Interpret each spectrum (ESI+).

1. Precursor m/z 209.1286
84.9598,4
93.0700,2 <C7H9+ (loss of C4H8N2O2)>
100.0244,2
100.0756,1 <C5H10NO+ (loss of C6H7NO)>
107.0854,2 <C8H11+ (loss of C3H6N2O2)>
109.0645,2 <C7H9O+ (loss of C4H8N2O)>
109.1010,1 <C8H13+ (loss of C3H4N2O2)>
111.0805,2 <C7H11O+ (loss of C4H6N2O)>
121.0648,2 <C8H9O+ (loss of C3H8N2O)>
121.1014,2
133.1010,1 <C10H13+ (loss of CH4N2O2)>
135.0805,2
143.9969,1
149.0598,1 <C9H9O2+ (loss of C2H8N2)>
149.0964,2 <C10H13O+ (loss of CH4N2O)>
149.1076,1 <C9H13N2+ (loss of C2H4O2)>
151.0752,1 <C9H11O2+ (loss of C2H6N2)>
153.0910,1 <C9H13O2+ (loss of C2H4N2)>
163.0750,1 <C10H11O2+ (loss of CH6N2)>
163.1116,2
165.1026,1 <C9H13N2O+ (loss of C2H4O)>
177.0540,2
181.0974,2 <C9H13N2O2+ (loss of C2H4)>
191.0694,1
191.0839,3
191.1186,2 <C11H15N2O+ (loss of H2O)>
192.0668,3
209.1286,100 <precursor>
ID: Best ion formula, uncertain: C11H17N2O2+. Estimated probability 0.58. Observed at 0.7 min.

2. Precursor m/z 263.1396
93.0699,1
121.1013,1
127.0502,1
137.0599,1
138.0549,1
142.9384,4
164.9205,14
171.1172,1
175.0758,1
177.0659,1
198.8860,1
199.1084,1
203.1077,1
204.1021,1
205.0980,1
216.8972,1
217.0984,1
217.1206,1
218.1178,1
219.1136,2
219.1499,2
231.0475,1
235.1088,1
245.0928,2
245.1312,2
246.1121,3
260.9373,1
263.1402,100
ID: Losses from the precursor: NH3 to 246.1121, CO2 to 219.1499. By mass alone: 171.1172 C13H15+, 137.0599 C8H9O2+, 127.0502 C5H7N2O2+, 93.0699 C7H9+. Observed at 0.7 min.

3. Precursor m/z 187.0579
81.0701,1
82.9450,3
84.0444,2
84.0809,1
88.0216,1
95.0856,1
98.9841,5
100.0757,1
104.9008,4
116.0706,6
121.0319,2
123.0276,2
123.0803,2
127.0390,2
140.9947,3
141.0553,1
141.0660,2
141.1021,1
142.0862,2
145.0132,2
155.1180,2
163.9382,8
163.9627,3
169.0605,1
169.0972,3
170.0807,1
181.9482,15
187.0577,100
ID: Best ion formula, uncertain: C6H12NaO5+. This scan alone may not settle the call. Observed at 0.7 min.

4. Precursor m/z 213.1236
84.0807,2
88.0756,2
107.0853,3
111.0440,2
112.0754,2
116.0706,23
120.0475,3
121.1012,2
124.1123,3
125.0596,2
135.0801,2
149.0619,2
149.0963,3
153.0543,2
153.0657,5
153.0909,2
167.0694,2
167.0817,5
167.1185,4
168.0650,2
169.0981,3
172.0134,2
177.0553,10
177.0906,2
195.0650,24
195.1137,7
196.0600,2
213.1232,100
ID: C10H17N2O3+; most likely C10H16N2O3 as [M+H]+. No structure assigned. Observed at 0.9 min.

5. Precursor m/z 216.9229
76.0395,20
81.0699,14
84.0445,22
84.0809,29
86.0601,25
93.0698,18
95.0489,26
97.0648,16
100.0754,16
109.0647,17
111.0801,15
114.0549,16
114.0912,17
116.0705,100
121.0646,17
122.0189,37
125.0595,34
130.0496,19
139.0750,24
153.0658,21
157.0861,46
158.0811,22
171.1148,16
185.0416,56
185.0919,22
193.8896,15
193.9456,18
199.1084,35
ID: Reads as inorganic or metal-containing ion. This scan alone may not settle the call. Estimated probability 0.78. Observed at 0.7 min.

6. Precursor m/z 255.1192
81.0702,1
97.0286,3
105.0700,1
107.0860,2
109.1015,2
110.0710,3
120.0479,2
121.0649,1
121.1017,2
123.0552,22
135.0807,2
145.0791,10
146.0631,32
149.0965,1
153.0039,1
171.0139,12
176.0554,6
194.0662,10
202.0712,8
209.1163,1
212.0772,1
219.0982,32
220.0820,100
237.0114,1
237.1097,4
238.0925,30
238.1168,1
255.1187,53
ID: Losses from the precursor: NH3 to 238.0925, H2O + NH3 to 220.0820, 2 H2O to 219.0982. Ranked ion formulas (unconfirmed): C9H23N2O2S2+, score 0.82. The first would be C9H22N2O2S2 as [M+H]+. Assuming C9H23N2O2S2+: fragments: 238.0925 C9H20NO2S2+, 237.1097 C9H21N2OS2+, 220.0820 C9H18NOS2+, 219.0982 C9H19N2S2+, 202.0712 C9H16NS2+, 194.0662 C7H16NOS2+, 176.0554 C7H14NS2+, 146.0631 C6H12NOS+, 145.0791 C6H13N2S+. Observed at 0.9 min.

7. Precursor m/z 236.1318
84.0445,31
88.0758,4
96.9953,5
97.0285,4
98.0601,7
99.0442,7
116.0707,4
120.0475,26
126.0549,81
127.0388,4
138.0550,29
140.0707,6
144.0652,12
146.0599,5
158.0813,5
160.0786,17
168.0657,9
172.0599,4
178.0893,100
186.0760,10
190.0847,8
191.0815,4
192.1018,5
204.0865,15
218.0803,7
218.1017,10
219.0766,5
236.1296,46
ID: Ranked ion formulas (unconfirmed): C10H22NO3S+, score 0.42. Observed at 0.9 min.

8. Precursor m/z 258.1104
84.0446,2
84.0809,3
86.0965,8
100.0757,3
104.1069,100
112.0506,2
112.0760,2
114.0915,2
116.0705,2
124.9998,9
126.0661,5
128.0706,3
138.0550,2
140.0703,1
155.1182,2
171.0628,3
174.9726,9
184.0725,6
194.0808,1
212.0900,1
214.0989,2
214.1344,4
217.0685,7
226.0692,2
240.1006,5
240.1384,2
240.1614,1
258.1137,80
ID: Ranked ion formulas (unconfirmed): C8H21NO6P+, score 0.55. The first would be C8H20NO6P as [M+H]+. Assuming C8H21NO6P+: peaks explained: 184.0725 C5H15NO4P+, 124.9998 C2H6O4P+, 104.1069 C5H14NO+, 86.0965 C5H12N+. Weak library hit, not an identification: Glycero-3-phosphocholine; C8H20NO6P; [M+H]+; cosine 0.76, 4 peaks. Observed at 0.7 min.

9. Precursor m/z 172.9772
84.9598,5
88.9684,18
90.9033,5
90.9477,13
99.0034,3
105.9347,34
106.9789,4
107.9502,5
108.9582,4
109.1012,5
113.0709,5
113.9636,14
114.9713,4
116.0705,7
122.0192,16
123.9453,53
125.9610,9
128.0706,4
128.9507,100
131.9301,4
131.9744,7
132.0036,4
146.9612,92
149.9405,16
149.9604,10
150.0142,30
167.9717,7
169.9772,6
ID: Reads as inorganic or metal-containing ion. Estimated probability 0.80. Observed at 0.8 min.

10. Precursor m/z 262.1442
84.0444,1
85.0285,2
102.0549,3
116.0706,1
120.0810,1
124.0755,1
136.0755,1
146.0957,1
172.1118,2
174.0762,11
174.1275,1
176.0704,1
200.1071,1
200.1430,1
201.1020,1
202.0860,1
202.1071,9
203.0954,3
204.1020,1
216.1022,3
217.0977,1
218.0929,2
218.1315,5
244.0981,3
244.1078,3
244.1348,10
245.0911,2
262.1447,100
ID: Losses from the precursor: C2H6O to 216.1022. By mass alone: 174.1275 C12H16N+, 172.1118 C12H14N+, 136.0755 C8H10NO+, 124.0755 C7H10NO+, 120.0810 C8H10N+, 116.0706 C5H10NO2+, 102.0549 C4H8NO2+, 85.0285 C4H5O2+, 84.0444 C4H6NO+. Observed at 0.7 min.

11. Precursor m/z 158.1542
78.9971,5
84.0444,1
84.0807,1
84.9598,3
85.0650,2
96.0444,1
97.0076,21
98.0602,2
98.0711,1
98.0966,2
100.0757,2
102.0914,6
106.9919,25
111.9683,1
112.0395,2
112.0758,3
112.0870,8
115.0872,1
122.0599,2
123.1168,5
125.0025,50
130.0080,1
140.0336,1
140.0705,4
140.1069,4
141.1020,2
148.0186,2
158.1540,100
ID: Best ion formula, uncertain: C9H20NO+. This scan alone may not settle the call. Observed at 0.9 min.

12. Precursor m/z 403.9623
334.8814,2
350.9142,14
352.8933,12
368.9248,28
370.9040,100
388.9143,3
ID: Reads as inorganic or metal-containing ion. Estimated probability 0.80. Observed at 0.9 min.

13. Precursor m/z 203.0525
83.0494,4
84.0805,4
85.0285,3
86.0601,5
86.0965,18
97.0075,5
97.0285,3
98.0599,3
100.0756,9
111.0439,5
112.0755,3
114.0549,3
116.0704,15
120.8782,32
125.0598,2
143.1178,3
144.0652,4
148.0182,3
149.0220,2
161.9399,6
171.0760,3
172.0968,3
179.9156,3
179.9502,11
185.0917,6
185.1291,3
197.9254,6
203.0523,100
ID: By mass alone: 98.0599 C5H8NO+. Observed at 0.7 min.

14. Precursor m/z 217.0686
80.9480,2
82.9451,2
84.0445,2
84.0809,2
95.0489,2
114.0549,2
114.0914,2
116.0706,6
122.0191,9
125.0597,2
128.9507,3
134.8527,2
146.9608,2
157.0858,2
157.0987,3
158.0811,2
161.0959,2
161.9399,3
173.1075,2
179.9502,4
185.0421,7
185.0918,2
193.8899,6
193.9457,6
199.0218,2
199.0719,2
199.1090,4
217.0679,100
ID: Reads as inorganic or metal-containing ion. This scan alone may not settle the call. Estimated probability 0.78. Observed at 0.7 min.

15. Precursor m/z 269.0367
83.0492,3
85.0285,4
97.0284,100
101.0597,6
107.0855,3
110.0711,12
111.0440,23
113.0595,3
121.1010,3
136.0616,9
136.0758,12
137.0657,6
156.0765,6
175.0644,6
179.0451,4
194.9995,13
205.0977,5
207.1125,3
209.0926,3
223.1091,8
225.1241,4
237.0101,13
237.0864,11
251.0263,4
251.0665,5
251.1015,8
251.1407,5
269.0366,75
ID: Losses from the precursor: CH4O to 237.0101. Ranked ion formulas (unconfirmed): C16H10ClO2+, score 0.18; C15H10O3P+, score 0.11. Observed at 0.9 min.

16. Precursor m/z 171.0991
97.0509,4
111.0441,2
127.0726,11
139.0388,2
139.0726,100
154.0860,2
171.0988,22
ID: [M+H]+ of C5H10N6O, probably 2-N-(methoxymethyl)-1,3,5-triazine-2,4,6-triamine, COCNc1nc(N)nc(N)n1. Likely class: Triazines. Estimated probability 0.71. Observed at 0.9 min.
Candidates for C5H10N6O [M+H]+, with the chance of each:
- 2-N-(methoxymethyl)-1,3,5-triazine-2,4,6-triamine, COCNc1nc(N)nc(N)n1: 71%
- not listed: 29%

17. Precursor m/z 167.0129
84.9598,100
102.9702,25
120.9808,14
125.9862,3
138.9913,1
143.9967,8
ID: Reads as inorganic or metal-containing ion. Estimated probability 0.80. Observed at 0.7 min.

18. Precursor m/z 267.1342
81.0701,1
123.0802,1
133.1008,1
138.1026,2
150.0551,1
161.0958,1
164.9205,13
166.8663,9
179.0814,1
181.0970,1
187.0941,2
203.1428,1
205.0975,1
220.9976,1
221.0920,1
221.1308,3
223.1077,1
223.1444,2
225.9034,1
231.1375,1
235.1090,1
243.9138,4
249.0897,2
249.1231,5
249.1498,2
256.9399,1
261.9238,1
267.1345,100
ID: Best ion formula, uncertain: C13H19N2O4+. This ion alone may not settle the call. Observed at 0.7 min.

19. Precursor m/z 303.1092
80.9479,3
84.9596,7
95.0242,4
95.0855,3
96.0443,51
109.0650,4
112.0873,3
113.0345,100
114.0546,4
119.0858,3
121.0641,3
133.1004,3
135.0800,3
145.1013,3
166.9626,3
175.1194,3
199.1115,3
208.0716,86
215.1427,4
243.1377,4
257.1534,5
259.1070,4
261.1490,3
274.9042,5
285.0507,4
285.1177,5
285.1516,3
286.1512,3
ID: Ranked ion formulas (unconfirmed): C14H15N4O4+, score 0.63. The first would be C14H14N4O4 as [M+H]+. Assuming C14H15N4O4+: fragment formulas: 208.0716 C9H10N3O3+, 114.0546 C5H8NO2+, 113.0345 C4H5N2O2+, 96.0443 C5H6NO+. Observed at 0.8 min.

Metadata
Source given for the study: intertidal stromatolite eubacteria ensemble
Instrument: Q Exactive
Preparation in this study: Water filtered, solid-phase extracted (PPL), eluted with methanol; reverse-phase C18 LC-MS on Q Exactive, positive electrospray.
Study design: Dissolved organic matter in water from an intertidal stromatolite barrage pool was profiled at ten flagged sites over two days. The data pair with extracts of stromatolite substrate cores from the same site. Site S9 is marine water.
Site: S5
Material: pool water (dissolved organic matter)
Setting: stromatolite barrage pool
Method: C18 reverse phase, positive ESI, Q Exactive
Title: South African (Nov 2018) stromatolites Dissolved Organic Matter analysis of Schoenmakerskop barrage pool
